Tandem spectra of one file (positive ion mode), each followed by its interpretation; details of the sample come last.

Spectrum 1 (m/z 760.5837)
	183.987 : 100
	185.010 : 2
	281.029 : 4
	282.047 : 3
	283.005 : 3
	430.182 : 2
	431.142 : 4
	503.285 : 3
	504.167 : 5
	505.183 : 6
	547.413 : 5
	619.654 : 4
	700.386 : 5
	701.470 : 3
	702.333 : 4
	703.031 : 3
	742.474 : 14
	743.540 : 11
Ion formula probably C42H83NO8P+. tR 5293 s.

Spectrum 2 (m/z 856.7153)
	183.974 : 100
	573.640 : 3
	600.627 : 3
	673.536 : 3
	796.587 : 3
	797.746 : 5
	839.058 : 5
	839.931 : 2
Ion formula probably C50H99NO7P+. This scan alone may not settle the call. Much of the strong signal is not assigned to this ion. tR 5283 s.

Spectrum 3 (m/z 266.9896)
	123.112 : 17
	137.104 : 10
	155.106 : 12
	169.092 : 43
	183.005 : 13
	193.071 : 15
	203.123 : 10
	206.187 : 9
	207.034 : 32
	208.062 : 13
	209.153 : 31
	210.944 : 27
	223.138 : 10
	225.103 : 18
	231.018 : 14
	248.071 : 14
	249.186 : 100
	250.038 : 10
Reads as inorganic or metal-containing ion. This scan alone may not settle the call. tR 5267 s.

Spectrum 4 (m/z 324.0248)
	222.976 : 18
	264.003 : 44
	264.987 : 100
Reads as inorganic or metal-containing ion. This scan alone may not settle the call. tR 5255 s.

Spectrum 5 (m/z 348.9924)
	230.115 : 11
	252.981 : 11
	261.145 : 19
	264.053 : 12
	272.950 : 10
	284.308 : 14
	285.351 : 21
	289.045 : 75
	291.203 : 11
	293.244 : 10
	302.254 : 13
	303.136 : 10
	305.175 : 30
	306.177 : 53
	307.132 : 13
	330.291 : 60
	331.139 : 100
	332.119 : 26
Reads as inorganic or metal-containing ion. This scan alone may not settle the call. tR 5335 s.

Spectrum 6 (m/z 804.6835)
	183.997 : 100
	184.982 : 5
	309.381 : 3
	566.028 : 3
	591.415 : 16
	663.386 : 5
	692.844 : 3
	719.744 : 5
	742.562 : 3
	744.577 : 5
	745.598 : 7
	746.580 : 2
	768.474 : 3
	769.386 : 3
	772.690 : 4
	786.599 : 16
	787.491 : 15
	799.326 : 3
Ion formula probably C46H95NO7P+. This scan alone may not settle the call. Much of the strong signal is not assigned to this ion. tR 5310 s.

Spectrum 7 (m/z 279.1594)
	95.086 : 23 (C7H11+)
	107.085 : 9 (C8H11+)
	109.101 : 23 (C8H13+)
	121.101 : 17 (C9H13+)
	123.080 : 13 (C8H11O+)
	123.117 : 19 (C9H15+)
	135.081 : 9 (C9H11O+)
	149.023 : 100 (C8H5O3+)
	149.132 : 13 (C11H17+)
	191.107 : 12 (C12H15O2+)
	205.974 : 21
	218.909 : 15
	219.039 : 22
	222.976 : 24
	223.980 : 12
	224.977 : 9
	261.162 : 19
	261.219 : 16
Likely formula C16H22O4 ([M+H]+, ion C16H23O4+). Class: Benzene and substituted derivatives. tR 5257 s.
Candidates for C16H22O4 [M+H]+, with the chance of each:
Dibutyl phthalate, CCCCOC(=O)c1ccccc1C(=O)OCCCC: 0.10
Octyl hydrogen phthalate, CCCCCCCCOC(=O)c1ccccc1C(=O)O: 0.04
Diisobutyl phthalate, CC(C)COC(=O)c1ccccc1C(=O)OCC(C)C: 0.03
not listed: 0.83

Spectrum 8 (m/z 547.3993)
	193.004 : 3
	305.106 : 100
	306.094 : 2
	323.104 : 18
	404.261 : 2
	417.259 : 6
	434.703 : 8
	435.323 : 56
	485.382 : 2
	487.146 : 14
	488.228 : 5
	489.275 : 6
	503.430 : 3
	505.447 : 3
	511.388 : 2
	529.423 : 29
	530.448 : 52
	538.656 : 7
The ion is C33H55O6+. This scan alone may not settle the call. Much of the strong signal is not assigned to this ion. tR 5284 s.

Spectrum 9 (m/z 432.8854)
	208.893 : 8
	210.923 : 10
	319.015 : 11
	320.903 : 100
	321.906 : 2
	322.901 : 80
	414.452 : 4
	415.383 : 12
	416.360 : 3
Reads as inorganic or metal-containing ion. tR 5308 s.

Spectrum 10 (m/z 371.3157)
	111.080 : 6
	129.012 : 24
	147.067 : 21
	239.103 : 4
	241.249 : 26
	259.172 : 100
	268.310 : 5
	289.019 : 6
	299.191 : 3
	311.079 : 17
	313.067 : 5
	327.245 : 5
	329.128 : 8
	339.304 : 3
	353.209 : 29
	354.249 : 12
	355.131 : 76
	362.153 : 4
The ion is C22H43O4+. This scan alone may not settle the call. Much of the strong signal is not assigned to this ion. tR 5311 s.

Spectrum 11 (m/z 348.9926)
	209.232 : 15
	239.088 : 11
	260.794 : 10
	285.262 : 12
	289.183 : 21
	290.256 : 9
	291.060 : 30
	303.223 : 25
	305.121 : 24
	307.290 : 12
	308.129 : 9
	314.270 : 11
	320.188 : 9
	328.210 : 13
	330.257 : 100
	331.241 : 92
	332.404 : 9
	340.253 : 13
Reads as inorganic or metal-containing ion. This scan alone may not settle the call. tR 5271 s.

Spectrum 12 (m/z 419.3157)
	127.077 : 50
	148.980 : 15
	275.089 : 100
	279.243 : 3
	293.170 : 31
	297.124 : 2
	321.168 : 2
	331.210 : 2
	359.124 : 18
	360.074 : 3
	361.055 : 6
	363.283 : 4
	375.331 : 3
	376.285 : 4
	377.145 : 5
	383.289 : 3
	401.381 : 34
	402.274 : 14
Ion formula probably C26H43O4+. This scan alone may not settle the call. Much of the strong signal is not assigned to this ion. tR 5302 s.

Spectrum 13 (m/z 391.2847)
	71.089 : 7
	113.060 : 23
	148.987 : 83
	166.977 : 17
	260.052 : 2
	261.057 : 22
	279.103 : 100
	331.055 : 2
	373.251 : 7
Ion formula probably C24H39O4+. Much of the strong signal is not assigned to this ion. tR 5324 s.

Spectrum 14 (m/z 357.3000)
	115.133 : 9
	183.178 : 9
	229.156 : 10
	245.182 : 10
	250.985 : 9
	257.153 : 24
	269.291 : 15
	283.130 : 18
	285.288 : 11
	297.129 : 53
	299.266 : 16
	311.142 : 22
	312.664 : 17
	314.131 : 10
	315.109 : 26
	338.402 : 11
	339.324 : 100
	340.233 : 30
Ion formula probably C21H41O4+. This scan alone may not settle the call. tR 5321 s.

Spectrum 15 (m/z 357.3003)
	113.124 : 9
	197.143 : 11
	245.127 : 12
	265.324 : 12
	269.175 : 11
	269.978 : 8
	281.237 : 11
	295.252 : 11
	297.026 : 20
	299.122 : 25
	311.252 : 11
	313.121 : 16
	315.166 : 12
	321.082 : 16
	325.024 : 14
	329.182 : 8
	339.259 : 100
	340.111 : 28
Ion formula probably C21H41O4+. This scan alone may not settle the call. tR 5257 s.

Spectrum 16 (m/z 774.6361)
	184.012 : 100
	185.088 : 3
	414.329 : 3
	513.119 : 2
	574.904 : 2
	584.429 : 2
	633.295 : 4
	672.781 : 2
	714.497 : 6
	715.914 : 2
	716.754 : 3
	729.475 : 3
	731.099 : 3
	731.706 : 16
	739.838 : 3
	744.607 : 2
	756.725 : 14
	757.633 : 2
Ion formula probably C44H89NO7P+. This scan alone may not settle the call. tR 5332 s.

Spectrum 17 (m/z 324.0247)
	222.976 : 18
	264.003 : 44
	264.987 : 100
Precursor loses C2H4O2 to 264.003. Ranked ion formulas (unconfirmed): C8H16KNO8P+ (100% of fragment height). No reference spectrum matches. tR 5318 s.

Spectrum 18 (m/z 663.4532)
	439.203 : 14 (C26H32O4P+)
	495.265 : 100 (C30H40O4P+)
	551.328 : 70 (C34H48O4P+)
	607.390 : 18 (C38H56O4P+)
	663.458 : 2 (precursor)
[M+H]+ of C42H63O4P, probably Tris(2,4-di-tert-butylphenyl)phosphate, CC(C)(C)c1ccc(OP(=O)(Oc2ccc(C(C)(C)C)cc2C(C)(C)C)Oc2ccc(C(C)(C)C)cc2C(C)(C)C)c(C(C)(C)C)c1. Class: Organic phosphoric acids and derivatives. tR 5298 s.
Candidates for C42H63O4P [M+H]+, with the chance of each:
Tris(2,4-di-tert-butylphenyl)phosphate, CC(C)(C)c1ccc(OP(=O)(Oc2ccc(C(C)(C)C)cc2C(C)(C)C)Oc2ccc(C(C)(C)C)cc2C(C)(C)C)c(C(C)(C)C)c1: 0.80
tris(3,5-ditert-butylphenyl) phosphate, CC(C)(C)c1cc(OP(=O)(Oc2cc(C(C)(C)C)cc(C(C)(C)C)c2)Oc2cc(C(C)(C)C)cc(C(C)(C)C)c2)cc(C(C)(C)C)c1: 0.04
not listed: 0.16

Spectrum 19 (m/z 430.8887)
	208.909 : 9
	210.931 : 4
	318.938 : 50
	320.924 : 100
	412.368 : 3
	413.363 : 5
Reads as inorganic or metal-containing ion. This scan alone may not settle the call. tR 5278 s.

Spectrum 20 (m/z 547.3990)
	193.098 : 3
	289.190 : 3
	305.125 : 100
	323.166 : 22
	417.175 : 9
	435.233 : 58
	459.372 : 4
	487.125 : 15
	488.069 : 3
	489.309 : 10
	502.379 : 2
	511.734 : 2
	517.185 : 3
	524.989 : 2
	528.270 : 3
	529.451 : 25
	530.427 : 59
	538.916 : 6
The ion is C33H55O6+. This scan alone may not settle the call. Much of the strong signal is not assigned to this ion. tR 5349 s.

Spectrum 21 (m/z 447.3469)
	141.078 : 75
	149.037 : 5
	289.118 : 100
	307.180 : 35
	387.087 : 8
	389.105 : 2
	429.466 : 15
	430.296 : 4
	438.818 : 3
Ion formula probably C28H47O4+. This scan alone may not settle the call. Much of the strong signal is not assigned to this ion. tR 5346 s.

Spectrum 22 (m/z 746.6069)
	184.001 : 100 (C3H7NO6P+)
	184.958 : 2
	547.384 : 16
	605.591 : 11
	685.859 : 3
	688.414 : 6
	700.172 : 2
	703.459 : 10
	704.697 : 2
	727.677 : 4
	728.575 : 12
	729.549 : 7
Tentatively the lipid PE O-37:1 (C42H84NO7P, [M+H]+). tR 5342 s.

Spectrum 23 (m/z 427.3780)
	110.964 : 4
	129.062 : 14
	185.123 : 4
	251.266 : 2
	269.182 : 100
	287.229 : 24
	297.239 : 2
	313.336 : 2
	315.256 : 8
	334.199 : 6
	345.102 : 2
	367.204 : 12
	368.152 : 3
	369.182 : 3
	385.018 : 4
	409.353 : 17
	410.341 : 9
The ion is C26H51O4+. This scan alone may not settle the call. Much of the strong signal is not assigned to this ion. tR 5305 s.

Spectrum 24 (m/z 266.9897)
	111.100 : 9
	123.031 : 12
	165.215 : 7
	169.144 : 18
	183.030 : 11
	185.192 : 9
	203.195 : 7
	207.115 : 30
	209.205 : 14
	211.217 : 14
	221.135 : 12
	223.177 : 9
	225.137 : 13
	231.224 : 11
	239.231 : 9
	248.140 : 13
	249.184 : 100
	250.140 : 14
Reads as inorganic or metal-containing ion. This scan alone may not settle the call. tR 5330 s.

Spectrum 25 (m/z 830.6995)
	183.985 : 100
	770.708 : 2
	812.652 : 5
Ion formula probably C48H97NO7P+. This scan alone may not settle the call. Much of the strong signal is not assigned to this ion. tR 5252 s.

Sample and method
Organism or sample type: Homo sapiens
Mass spectrometer: LTQ Orbitrap Velos
Preparation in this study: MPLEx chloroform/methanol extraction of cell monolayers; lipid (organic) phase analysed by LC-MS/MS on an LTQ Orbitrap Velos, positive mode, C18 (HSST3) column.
Sample metadata: time: 36 h; strain: Calu-3; extract: MPLEx chloroform/methanol, organic phase (lipids); method: lipidomics LC-MS/MS, positive mode, C18 column, LTQ Orbitrap Velos; treatment: pandemic H1N1 influenza virus (Cal04); material: cultured lung cells, lipid extract
Title: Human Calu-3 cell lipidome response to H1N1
Tags: omics, lipidomics, H7N9
